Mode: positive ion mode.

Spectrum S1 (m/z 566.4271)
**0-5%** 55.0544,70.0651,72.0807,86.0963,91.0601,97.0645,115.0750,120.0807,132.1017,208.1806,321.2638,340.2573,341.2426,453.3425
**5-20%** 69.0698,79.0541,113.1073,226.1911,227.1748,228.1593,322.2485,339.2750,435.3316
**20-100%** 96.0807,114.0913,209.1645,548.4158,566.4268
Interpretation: Peaks explained: 548.4158 C30H54N5O4+, 228.1593 C12H22NO3+, 209.1645 C12H21N2O+, 114.0913 C6H12NO+, 113.1073 C6H13N2+, 96.0807 C6H10N+. Tentative composition C30H56N5O5+. Class: Lactams. Estimated probability 0.59. Eluted at 4.3 min.
Chance of each structure for C30H55N5O5 [M+H]+: 0.48 O=C1CCCCCNC(=O)CCCCCNC(=O)CCCCCNC(=O)CCCCCNC(=O)CCCCCN1; 0.52 something else

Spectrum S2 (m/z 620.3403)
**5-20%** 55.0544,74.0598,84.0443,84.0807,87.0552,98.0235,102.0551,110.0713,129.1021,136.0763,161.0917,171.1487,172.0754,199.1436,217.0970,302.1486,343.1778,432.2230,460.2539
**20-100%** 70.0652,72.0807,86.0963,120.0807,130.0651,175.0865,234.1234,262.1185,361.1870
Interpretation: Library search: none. No formula scored well. Low-mass fragments fit 120.0807 C8H10N+, 86.0963 C5H12N+, 72.0807 C4H10N+. Often a marker: 120.0807 (phenylalanine immonium), 86.0963 (leucine or isoleucine immonium); isomers are possible. Eluted at 4.1 min.

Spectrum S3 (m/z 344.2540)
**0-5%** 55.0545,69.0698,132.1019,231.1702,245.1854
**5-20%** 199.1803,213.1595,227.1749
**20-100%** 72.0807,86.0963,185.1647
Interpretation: Main product ions: 227.1749 C12H23N2O2+, 213.1595 C11H21N2O2+, 199.1803 C11H23N2O+, 185.1647 C10H21N2O+, 86.0963 C5H12N+, 72.0807 C4H10N+. [M+H]+ of C17H33N3O4; a weak lead is Val-Leu-Ile, CCC(C)C(NC(=O)C(CC(C)C)NC(=O)C(N)C(C)C)C(=O)O or something close to it. Class: Polypeptides. Estimated probability 0.52. Eluted at 4.1 min.
Chance of each structure for C17H33N3O4 [M+H]+: 0.06 Val-Ile-Ile, CCC(C)C(NC(=O)C(NC(=O)C(N)C(C)C)C(C)CC)C(=O)O; 0.04 Val-Ile-Leu, CCC(C)C(NC(=O)C(N)C(C)C)C(=O)NC(CC(C)C)C(=O)O; 0.03 Val-Leu-Ile, CCC(C)C(NC(=O)C(CC(C)C)NC(=O)C(N)C(C)C)C(=O)O; 0.87 something else

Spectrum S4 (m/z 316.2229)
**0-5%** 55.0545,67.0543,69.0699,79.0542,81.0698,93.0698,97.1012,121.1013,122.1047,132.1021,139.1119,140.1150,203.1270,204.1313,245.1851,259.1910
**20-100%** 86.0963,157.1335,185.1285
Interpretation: Main product ions: 185.1285 C9H17N2O2+, 157.1335 C8H17N2O+, 132.1021 C6H14NO2+, 86.0963 C5H12N+. C15H30N3O4+; most likely C15H29N3O4 as [M+H]+. No structure assigned. Estimated probability 0.83. Eluted at 4.1 min.

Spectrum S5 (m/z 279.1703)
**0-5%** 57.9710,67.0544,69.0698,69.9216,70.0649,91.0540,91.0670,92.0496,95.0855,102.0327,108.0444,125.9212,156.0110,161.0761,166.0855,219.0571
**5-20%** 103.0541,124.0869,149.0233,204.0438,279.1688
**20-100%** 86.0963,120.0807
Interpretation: Main product ions: 166.0855 C9H12NO2+, 149.0233 C8H5O3+, 120.0807 C8H10N+, 103.0541 C8H7+, 86.0963 C5H12N+. [M+H]+ of C15H22N2O3; a weak lead is H-Ile-Phe, CCC(C)C(N)C(=O)NC(Cc1ccccc1)C(=O)O or something close to it. Class: Carboxylic acids and derivatives. Estimated probability 0.63. Eluted at 4.1 min.
Chance of each structure for C15H22N2O3 [M+H]+: 0.12 H-Leu-Phe-OH, CC(C)CC(N)C(=O)NC(Cc1ccccc1)C(=O)O; 0.06 H-Phe-Leu-OH, CC(C)CC(NC(=O)C(N)Cc1ccccc1)C(=O)O; 0.05 H-Ile-Phe, CCC(C)C(N)C(=O)NC(Cc1ccccc1)C(=O)O; 0.03 Phenylalanylisoleucine, CCC(C)C(NC(=O)C(N)Cc1ccccc1)C(=O)O; 0.74 something else

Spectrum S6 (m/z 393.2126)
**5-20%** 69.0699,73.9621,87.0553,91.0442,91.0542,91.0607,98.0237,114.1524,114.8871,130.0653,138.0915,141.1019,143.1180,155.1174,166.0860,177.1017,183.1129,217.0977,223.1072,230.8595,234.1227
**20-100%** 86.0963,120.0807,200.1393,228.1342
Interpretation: Fragments: 228.1342 C10H18N3O3+, 200.1393 C9H18N3O2+, 155.1174 C8H15N2O+, 120.0807 C8H10N+, 87.0553 C3H7N2O+, 86.0963 C5H12N+. [M+H]+ of C19H28N4O5; a weak lead is Asn-Ile-Phe, CCC(C)C(NC(=O)C(N)CC(N)=O)C(=O)NC(Cc1ccccc1)C(=O)O or something close to it. Class: Polypeptides. Estimated probability 0.52. Eluted at 4.2 min.
Chance of each structure for C19H28N4O5 [M+H]+: 0.09 Asn-Ile-Phe, CCC(C)C(NC(=O)C(N)CC(N)=O)C(=O)NC(Cc1ccccc1)C(=O)O; 0.08 Asn-Leu-Phe, CC(C)CC(NC(=O)C(N)CC(N)=O)C(=O)NC(Cc1ccccc1)C(=O)O; 0.83 something else

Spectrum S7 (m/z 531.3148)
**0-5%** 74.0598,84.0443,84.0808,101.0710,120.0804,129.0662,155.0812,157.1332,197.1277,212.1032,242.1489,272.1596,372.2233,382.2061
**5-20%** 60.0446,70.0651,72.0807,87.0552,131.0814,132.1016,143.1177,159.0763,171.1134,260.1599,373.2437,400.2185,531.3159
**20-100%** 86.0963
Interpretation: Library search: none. No formula scored well. Low-mass fragments fit 131.0814 C5H11N2O2+, 86.0963 C5H12N+, 72.0807 C4H10N+. Often a marker: 86.0963 (leucine or isoleucine immonium); isomers are possible. Eluted at 4.1 min.

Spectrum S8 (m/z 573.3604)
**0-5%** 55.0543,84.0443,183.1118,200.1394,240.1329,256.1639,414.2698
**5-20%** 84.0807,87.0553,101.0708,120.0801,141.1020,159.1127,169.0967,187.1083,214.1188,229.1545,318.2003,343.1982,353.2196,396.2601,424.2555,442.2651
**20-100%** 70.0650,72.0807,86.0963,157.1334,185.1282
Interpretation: C26H49N6O8+; most likely C26H48N6O8 as [M+H]+. No structure assigned. A better scan would help confirm this. Estimated probability 0.88. Eluted at 4.3 min.

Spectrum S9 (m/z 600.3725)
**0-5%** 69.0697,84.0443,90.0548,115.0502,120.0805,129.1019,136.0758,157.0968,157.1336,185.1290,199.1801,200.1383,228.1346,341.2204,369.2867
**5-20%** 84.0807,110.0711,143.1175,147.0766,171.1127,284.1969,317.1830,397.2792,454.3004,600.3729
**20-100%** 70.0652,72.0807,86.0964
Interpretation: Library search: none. No formula scored well. Low-mass fragments fit 86.0964 C5H12N+, 72.0807 C4H10N+, 70.0652 C4H8N+. Often a marker: 86.0964 (leucine or isoleucine immonium), 70.0652 (proline immonium); isomers are possible. Eluted at 4.2 min.

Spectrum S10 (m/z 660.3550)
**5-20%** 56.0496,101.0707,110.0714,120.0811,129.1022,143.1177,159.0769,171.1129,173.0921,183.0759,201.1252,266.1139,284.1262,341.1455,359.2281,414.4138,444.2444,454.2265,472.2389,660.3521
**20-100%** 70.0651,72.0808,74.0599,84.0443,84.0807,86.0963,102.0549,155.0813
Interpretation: Tentative composition C28H50N7O11+. The call may need more than this one scan. Estimated probability 0.66. Eluted at 4.1 min.

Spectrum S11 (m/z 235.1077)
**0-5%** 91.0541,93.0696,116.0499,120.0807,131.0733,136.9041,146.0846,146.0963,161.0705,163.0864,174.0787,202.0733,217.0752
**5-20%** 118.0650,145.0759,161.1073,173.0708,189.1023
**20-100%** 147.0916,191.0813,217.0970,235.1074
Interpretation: Fragment formulas: 217.0970 C12H13N2O2+, 191.0813 C10H11N2O2+, 173.0708 C10H9N2O+, 147.0916 C9H11N2+. [M+H]+ of C12H14N2O3; best candidate, uncertain: 4-(2-hydroxyethyl)-6,7-dimethyl-1H-quinoxaline-2,3-dione, Cc1cc2[nH]c(=O)c(=O)n(CCO)c2cc1C. Class: Diazanaphthalenes. Estimated probability 0.59. Eluted at 4.2 min.
Chance of each structure for C12H14N2O3 [M+H]+: 0.59 4-(2-hydroxyethyl)-6,7-dimethyl-1H-quinoxaline-2,3-dione, Cc1cc2[nH]c(=O)c(=O)n(CCO)c2cc1C; 0.41 something else

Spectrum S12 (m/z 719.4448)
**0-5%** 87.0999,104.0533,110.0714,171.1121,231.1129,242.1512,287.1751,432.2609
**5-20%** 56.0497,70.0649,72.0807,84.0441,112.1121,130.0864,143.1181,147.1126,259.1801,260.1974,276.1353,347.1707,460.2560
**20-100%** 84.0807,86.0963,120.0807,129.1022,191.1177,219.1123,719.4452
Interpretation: Assigned ions: 191.1177 C11H15N2O+, 120.0807 C8H10N+, 86.0963 C5H12N+, 84.0807 C5H10N+. C35H59N8O8+; most likely C35H58N8O8 as [M+H]+. No structure assigned. Class: Polypeptides. Estimated probability 0.83. Eluted at 4.1 min.

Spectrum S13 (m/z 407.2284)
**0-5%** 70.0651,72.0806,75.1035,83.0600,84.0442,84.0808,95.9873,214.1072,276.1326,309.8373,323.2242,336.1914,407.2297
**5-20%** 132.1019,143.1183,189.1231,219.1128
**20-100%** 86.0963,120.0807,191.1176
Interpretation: Main product ions: 219.1128 C12H15N2O2+, 191.1176 C11H15N2O+, 120.0807 C8H10N+, 86.0963 C5H12N+. C20H31N4O5+; most likely C20H30N4O5 as [M+H]+. No structure assigned. Class: Polypeptides. Estimated probability 1.00. Eluted at 4.2 min.
Chance of each structure for C20H30N4O5 [M+H]+: 0.10 CCC(C)C(NC(=O)CNC(=O)C(Cc1ccccc1)NC(=O)C(C)N)C(=O)O (in silico); 0.03 CC(C)CC(NC(=O)CNC(=O)C(Cc1ccccc1)NC(=O)C(C)N)C(=O)O (in silico); 0.87 something else

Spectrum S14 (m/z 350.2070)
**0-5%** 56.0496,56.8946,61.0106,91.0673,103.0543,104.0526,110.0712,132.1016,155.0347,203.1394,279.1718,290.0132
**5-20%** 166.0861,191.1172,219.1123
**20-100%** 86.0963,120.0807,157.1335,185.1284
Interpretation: Assigned ions: 157.1335 C8H17N2O+, 120.0807 C8H10N+, 86.0963 C5H12N+. [M+H]+ of C18H27N3O4; a weak lead is Ala-Leu-Phe, CC(C)CC(NC(=O)C(C)N)C(=O)NC(Cc1ccccc1)C(=O)O or something close to it. Class: Polypeptides. Estimated probability 0.53. Eluted at 4.3 min.
Chance of each structure for C18H27N3O4 [M+H]+: 0.40 Ala-Leu-Phe, CC(C)CC(NC(=O)C(C)N)C(=O)NC(Cc1ccccc1)C(=O)O; 0.04 Ala-Ile-Phe, CCC(C)C(NC(=O)C(C)N)C(=O)NC(Cc1ccccc1)C(=O)O; 0.03 Ala-Phe-Leu, CC(C)CC(NC(=O)C(Cc1ccccc1)NC(=O)C(C)N)C(=O)O; 0.53 something else

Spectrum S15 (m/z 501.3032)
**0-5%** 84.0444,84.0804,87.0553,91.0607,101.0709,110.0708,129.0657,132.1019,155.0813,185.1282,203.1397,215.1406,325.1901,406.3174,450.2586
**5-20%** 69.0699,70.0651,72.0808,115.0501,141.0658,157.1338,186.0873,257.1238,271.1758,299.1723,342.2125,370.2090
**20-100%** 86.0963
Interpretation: Tentative composition C22H41N6O7+. This ion alone may not settle the call. Estimated probability 0.59. Eluted at 4.1 min.

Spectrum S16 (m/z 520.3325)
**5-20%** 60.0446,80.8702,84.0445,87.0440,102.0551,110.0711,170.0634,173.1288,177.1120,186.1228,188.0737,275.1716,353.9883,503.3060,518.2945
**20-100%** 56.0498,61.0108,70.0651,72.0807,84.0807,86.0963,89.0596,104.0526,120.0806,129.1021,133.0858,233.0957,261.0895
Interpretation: Fragment formulas: 233.0957 C17H13O+, 133.0858 C6H13O3+, 89.0596 C4H9O2+. Tentative composition C22H50NO12+. Estimated probability 0.76. Eluted at 4.2 min.

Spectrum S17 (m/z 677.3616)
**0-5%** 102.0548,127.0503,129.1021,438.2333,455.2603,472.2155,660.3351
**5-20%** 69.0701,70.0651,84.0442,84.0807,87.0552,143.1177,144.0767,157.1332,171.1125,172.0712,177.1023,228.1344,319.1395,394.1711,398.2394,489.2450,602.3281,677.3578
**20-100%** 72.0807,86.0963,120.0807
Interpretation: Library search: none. Candidate ion formulas, none certain: C31H49N8O9+ (score 0.27, explains 100%). Low-mass fragments fit 120.0807 C8H10N+, 86.0963 C5H12N+, 72.0807 C4H10N+. Often a marker: 120.0807 (phenylalanine immonium), 86.0963 (leucine or isoleucine immonium); isomers are possible. Eluted at 4.1 min.

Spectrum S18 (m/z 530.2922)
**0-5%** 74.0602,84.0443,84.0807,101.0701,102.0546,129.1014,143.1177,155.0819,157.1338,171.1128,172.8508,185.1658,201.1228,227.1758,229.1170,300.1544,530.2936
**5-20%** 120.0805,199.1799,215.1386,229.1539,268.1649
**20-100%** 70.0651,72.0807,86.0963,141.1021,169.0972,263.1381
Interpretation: Tentative composition C22H40N7O8+. The call may need more than this one scan. Estimated probability 0.80. Eluted at 4.3 min.

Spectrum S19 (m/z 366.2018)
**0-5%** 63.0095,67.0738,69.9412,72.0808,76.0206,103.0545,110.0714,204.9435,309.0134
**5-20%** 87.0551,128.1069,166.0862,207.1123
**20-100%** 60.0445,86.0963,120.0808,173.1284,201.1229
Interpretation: Peaks explained: 201.1229 C9H17N2O3+, 173.1284 C8H17N2O2+, 120.0808 C8H10N+, 87.0551 C3H7N2O+, 86.0963 C5H12N+, 60.0445 C2H6NO+. [M+H]+ of C18H27N3O5; a weak lead is Ser-Leu-Phe, CC(C)CC(NC(=O)C(N)CO)C(=O)NC(Cc1ccccc1)C(=O)O or something close to it. Class: Polypeptides. Estimated probability 0.53. Eluted at 4.2 min.
Chance of each structure for C18H27N3O5 [M+H]+: 0.26 Ser-Leu-Phe, CC(C)CC(NC(=O)C(N)CO)C(=O)NC(Cc1ccccc1)C(=O)O; 0.07 Ser-Ile-Phe, CCC(C)C(NC(=O)C(N)CO)C(=O)NC(Cc1ccccc1)C(=O)O; 0.67 something else

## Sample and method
Sample origin: Mus musculus
MS platform: Q Exactive
Genotype: heterozygous Baat knockout
Extract: 70% methanol
Material: feces
Project: BAAT knockout mouse metabolome
Tags: Mouse, bile acid, BAAT
